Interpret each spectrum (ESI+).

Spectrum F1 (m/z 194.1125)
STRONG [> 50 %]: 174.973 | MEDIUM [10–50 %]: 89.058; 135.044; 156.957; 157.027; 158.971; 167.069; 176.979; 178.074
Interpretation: Reads as inorganic or metal-containing ion. Retention time: 5.4 min.

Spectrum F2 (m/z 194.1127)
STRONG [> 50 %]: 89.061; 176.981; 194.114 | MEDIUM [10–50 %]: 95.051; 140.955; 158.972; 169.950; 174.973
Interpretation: Reads as inorganic or metal-containing ion. A better scan would help confirm this. Retention time: 5.6 min.

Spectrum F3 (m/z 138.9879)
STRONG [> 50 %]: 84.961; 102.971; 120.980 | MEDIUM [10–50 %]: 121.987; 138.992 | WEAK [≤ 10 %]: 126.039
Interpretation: Tentative composition C3H7O2S2+. A better scan would help confirm this. Retention time: 5.7 min.

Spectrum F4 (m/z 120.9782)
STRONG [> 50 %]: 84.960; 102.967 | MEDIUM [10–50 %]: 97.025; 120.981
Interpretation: Reads as inorganic or metal-containing ion. Retention time: 5.8 min.

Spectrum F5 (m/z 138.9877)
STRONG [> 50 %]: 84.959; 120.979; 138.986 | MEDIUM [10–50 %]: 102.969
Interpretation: Reads as inorganic or metal-containing ion. A better scan would help confirm this. Retention time: 6.2 min.

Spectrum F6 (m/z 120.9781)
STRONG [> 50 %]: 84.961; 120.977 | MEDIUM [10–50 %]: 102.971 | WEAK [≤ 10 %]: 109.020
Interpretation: Reads as inorganic or metal-containing ion. A better scan would help confirm this. Retention time: 6.3 min.

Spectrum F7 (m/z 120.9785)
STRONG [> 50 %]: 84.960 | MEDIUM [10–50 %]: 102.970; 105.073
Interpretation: Reads as inorganic or metal-containing ion. Retention time: 6.4 min.

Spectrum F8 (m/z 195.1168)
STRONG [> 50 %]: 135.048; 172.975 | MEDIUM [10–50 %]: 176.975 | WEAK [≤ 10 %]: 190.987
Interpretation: Tentative composition C15H15+. This ion alone may not settle the call. Some main peaks are unassigned, so the spectrum may be mixed. Retention time: 6.5 min.

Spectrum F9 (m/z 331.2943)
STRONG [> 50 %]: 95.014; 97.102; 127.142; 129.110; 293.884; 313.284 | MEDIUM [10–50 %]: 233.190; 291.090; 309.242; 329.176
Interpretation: Precursor loses H2O to 313.284. Formula: undetermined. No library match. Retention time: 7.8 min.

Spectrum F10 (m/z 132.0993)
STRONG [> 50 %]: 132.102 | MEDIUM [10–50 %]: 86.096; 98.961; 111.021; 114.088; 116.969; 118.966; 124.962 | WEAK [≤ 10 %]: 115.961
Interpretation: Precursor loses H2O to 114.088. Formula: undetermined. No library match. Retention time: 8.6 min.

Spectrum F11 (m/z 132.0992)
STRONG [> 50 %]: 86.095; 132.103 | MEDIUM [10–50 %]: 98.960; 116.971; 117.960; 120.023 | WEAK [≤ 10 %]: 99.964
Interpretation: Precursor loses CH2O2 to 86.095. Formula: undetermined. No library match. Retention time: 8.9 min.

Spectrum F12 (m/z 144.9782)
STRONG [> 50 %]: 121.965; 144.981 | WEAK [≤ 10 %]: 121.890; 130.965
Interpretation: Reads as inorganic or metal-containing ion. A better scan would help confirm this. Retention time: 9.0 min.

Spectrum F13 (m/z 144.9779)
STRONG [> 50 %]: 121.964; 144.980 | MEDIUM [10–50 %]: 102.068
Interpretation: Reads as inorganic or metal-containing ion. A better scan would help confirm this. Retention time: 9.1 min.

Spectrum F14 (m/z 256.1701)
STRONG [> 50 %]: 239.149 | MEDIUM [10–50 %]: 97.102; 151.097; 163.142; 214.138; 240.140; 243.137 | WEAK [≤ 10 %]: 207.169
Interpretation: Candidate ion formulas, none certain: C14H26NOS+ (59% of fragment height). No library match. Retention time: 9.2 min.

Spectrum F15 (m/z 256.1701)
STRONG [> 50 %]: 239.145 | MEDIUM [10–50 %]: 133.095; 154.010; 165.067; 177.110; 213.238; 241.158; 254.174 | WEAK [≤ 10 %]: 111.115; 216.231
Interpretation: Precursor loses NH3 to 239.145. Candidate ion formulas, none certain: C17H22NO+ (32% of fragment height). Top candidate: [M+H]+ of C17H21NO. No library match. Retention time: 9.2 min.

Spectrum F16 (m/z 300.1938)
STRONG [> 50 %]: 283.172 [C19H23O2+ loss of NH3] | MEDIUM [10–50 %]: 184.880; 202.899; 221.152 [C14H21O2+ loss of C5H5N]; 265.256; 283.289; 284.199; 284.798; 298.168; 298.243 | WEAK [≤ 10 %]: 133.077; 163.906; 172.973; 195.120; 236.783; 253.874; 255.127; 284.179
Interpretation: Tentative composition C19H26NO2+. A better scan would help confirm this. Retention time: 9.2 min.

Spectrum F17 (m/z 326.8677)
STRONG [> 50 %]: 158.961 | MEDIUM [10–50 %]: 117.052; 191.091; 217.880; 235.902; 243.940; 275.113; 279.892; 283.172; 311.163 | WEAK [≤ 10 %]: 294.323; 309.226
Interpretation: Reads as inorganic or metal-containing ion. A better scan would help confirm this. Retention time: 9.3 min.

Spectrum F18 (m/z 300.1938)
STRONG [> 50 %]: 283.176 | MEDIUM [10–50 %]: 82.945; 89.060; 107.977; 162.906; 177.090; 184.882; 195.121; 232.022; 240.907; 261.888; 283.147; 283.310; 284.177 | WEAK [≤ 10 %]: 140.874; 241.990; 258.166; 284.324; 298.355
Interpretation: Tentative composition C19H26NO2+. A better scan would help confirm this. Some main peaks are unassigned, so the spectrum may be mixed. Retention time: 9.3 min.

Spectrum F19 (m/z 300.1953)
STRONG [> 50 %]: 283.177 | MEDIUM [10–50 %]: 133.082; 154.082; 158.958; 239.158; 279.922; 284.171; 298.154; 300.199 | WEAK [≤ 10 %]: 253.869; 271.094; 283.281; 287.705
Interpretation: Tentative composition C19H26NO2+. A better scan would help confirm this. Some main peaks are unassigned, so the spectrum may be mixed. Retention time: 9.4 min.

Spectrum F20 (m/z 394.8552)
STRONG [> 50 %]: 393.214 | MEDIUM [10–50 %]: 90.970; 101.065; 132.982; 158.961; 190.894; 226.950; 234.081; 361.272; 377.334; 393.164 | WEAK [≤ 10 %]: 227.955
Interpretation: Reads as inorganic or metal-containing ion. A better scan would help confirm this. Retention time: 9.5 min.

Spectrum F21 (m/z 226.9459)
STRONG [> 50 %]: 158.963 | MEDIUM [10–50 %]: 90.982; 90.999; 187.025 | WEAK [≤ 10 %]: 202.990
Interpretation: Reads as inorganic or metal-containing ion. A better scan would help confirm this. Retention time: 9.5 min.

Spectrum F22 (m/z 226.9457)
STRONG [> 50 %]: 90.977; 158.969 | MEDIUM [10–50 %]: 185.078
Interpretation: Reads as inorganic or metal-containing ion. A better scan would help confirm this. Retention time: 9.6 min.

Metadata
Mass spectrometer: maXis
Sample metadata: method: C18 reverse phase, ESI positive, maXis; run type: blank
Dataset: Shiseido skin samples
